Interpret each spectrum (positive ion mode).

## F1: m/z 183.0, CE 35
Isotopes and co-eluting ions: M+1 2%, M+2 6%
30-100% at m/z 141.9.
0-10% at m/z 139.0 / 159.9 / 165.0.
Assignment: Likely inorganic or metal-containing ion. RT 11.8 min.

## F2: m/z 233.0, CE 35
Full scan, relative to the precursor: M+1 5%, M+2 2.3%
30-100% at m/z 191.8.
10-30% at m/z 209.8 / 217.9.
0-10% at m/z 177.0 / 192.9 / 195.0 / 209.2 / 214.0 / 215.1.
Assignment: Likely inorganic or metal-containing ion. RT 11.7 min.

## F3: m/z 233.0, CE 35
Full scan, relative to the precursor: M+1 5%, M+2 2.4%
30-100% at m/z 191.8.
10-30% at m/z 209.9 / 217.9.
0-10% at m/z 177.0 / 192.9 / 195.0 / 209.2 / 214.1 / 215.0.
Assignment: Likely inorganic or metal-containing ion. This scan alone may not settle the call. RT 11.7 min.

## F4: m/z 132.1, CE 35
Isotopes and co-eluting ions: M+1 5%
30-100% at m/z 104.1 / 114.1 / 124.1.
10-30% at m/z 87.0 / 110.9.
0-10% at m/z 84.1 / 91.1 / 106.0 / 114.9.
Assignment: Tentative composition C6H14NO2+. RT 11.8 min.

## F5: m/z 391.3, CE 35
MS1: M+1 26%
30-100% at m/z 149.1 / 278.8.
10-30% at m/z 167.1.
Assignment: Tentative composition C24H39O4+. This scan alone may not settle the call. RT 11.7 min.

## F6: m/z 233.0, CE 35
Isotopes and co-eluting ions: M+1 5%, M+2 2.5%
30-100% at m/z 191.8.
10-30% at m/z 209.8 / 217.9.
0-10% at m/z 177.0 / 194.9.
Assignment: Likely inorganic or metal-containing ion. This scan alone may not settle the call. RT 11.8 min.

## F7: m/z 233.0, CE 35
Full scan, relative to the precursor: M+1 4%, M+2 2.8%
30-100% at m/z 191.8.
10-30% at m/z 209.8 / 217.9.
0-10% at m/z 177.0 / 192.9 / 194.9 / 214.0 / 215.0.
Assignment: Likely inorganic or metal-containing ion. RT 11.6 min.

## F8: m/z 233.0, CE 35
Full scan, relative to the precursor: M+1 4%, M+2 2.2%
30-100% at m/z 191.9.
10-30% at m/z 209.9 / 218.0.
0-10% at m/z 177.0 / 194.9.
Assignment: Likely inorganic or metal-containing ion. This scan alone may not settle the call. RT 12.0 min.

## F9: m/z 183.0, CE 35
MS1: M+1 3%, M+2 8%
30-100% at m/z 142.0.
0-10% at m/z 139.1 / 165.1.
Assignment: Likely inorganic or metal-containing ion. RT 11.6 min.

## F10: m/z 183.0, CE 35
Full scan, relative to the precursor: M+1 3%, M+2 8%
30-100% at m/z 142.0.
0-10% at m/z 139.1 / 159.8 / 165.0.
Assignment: Likely inorganic or metal-containing ion. RT 11.6 min.

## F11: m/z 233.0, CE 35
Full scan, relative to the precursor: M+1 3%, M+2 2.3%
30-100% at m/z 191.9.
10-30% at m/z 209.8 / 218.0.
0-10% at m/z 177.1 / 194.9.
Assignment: Likely inorganic or metal-containing ion. RT 11.9 min.

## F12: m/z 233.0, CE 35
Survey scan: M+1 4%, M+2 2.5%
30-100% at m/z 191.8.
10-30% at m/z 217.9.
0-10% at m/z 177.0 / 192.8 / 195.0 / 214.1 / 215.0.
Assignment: Likely inorganic or metal-containing ion. RT 11.8 min.

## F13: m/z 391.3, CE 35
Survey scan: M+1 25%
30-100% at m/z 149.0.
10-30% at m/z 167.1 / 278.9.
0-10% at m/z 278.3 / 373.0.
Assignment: Tentative composition C24H39O4+. RT 11.9 min.

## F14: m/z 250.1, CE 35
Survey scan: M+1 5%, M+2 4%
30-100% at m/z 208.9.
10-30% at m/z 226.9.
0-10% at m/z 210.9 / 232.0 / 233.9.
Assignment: Likely inorganic or metal-containing ion. This scan alone may not settle the call. RT 11.8 min.

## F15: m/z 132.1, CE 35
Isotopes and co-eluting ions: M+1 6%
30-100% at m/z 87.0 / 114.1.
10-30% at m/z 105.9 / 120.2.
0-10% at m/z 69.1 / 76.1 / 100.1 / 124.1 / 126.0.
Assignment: Tentative composition C6H14NO2+. RT 12.0 min.

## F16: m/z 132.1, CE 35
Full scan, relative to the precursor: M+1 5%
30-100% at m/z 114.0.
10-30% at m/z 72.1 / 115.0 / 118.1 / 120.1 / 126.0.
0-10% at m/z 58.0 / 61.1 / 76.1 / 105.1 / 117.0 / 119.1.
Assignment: Tentative composition C6H14NO2+. This scan alone may not settle the call. RT 12.0 min.

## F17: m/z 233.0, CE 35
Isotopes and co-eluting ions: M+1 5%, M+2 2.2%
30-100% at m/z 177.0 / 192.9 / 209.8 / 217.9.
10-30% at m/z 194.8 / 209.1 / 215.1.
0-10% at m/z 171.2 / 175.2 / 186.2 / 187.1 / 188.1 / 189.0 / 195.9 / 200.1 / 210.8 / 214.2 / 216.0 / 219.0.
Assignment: Likely inorganic or metal-containing ion. This scan alone may not settle the call. RT 12.0 min.

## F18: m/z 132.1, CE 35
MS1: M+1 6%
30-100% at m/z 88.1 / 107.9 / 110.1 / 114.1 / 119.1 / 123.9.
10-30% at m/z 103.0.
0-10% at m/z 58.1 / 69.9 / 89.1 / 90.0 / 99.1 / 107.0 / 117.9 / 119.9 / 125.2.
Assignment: Tentative composition C6H14NO2+. RT 11.8 min.

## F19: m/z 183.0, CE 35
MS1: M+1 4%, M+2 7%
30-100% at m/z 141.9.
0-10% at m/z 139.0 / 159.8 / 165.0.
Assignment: Likely inorganic or metal-containing ion. This scan alone may not settle the call. RT 11.7 min.

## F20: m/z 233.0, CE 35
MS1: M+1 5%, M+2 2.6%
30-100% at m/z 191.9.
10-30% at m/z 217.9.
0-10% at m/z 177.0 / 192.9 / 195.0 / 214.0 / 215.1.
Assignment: Likely inorganic or metal-containing ion. This scan alone may not settle the call. RT 11.7 min.

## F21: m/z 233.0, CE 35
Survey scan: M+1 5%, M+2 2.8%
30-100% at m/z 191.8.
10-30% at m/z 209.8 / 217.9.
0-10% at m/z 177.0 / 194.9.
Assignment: Likely inorganic or metal-containing ion. This scan alone may not settle the call. RT 11.9 min.

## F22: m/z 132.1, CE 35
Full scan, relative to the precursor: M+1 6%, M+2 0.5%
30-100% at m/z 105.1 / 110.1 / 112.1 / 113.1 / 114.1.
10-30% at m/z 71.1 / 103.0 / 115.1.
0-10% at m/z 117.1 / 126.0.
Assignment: Tentative composition C6H14NO2+. RT 11.9 min.

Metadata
Listed for the study as a whole: Physcomitrium patens, blank sample
MS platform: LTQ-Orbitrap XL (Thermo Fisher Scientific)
Sample metadata: tissue: gametophore; treatment: 18O treatment; strain: Gransden; organism: Physcomitrium patens
Study: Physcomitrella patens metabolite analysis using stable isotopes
